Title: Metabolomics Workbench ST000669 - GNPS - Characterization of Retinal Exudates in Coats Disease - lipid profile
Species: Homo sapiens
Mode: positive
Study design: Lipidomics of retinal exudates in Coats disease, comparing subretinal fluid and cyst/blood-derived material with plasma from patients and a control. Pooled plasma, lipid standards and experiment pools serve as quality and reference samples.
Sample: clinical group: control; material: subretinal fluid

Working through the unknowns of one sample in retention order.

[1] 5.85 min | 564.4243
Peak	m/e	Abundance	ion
1	547.3990	100	C30H59O6S+ (loss of NH3)
2	564.4280	95	precursor
3	120.9954	44	C3H5O3S+
4	289.1845	27	C15H29O3S+
5	193.0149	27
6	361.2075	14
7	379.2181	12	C18H35O6S+ (loss of C12H27N)
8	211.0287	12	C6H11O6S+
9	417.3414	11	C24H49O3S+ (loss of C6H13NO3)
10	547.4628	10
11	504.2206	7
12	491.4203	6
13	239.1497	5	C10H23O6+
14	167.0680	4
Annotation: [M+NH4]+ of C30H58O6S; a weak lead is Propanoic acid, 3,3'-sulfonylbis-, didodecyl ester, CCCCCCCCCCCCOC(=O)CCS(=O)(=O)CCC(=O)OCCCCCCCCCCCC or something close to it.
Possible structures for C30H58O6S [M+NH4]+ (probability): Propanoic acid, 3,3'-sulfonylbis-, didodecyl ester, CCCCCCCCCCCCOC(=O)CCS(=O)(=O)CCC(=O)OCCCCCCCCCCCC (58%); something else (42%)

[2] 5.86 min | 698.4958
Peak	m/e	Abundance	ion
1	681.4697	100	C42H65O7+ (loss of NH3)
2	547.3969	93	C33H55O6+ (loss of C9H13NO)
3	698.4934	87	precursor
4	413.3248	49	C24H45O5+
5	529.3861	27	C33H53O5+ (loss of C9H15NO2)
6	119.0858	26	C9H11+
7	267.2674	19	C18H35O+
8	395.3162	6	C24H43O4+
9	638.1439	4
10	135.0828	4
11	561.3703	3
12	656.1723	3
13	129.0539	2
Annotation: Best ion formula, uncertain: C42H68NO7+.
Possible structures for C42H64O7 [M+NH4]+ (probability): CCCCCCCCCCCCCCCCCC(=O)OCC(O)C1OC(c2ccc(C)c(C)c2)OC2COC(c3ccc(C)c(C)c3)OC21 (23%); something else (77%)

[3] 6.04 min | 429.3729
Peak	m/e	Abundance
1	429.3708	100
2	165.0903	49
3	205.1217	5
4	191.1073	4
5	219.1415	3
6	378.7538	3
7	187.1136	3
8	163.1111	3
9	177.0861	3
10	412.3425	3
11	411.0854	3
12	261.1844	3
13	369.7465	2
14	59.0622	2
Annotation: Ranked ion formulas (unconfirmed): C29H49O2+ (score 0.58, explains 50%); C26H53O2S+ (score 0.09, explains 55%). Under C29H49O2+: assigned ions: 261.1844 C17H25O2+, 205.1217 C13H17O2+, 191.1073 C12H15O2+, 165.0903 C10H13O2+, 163.1111 C11H15O+.
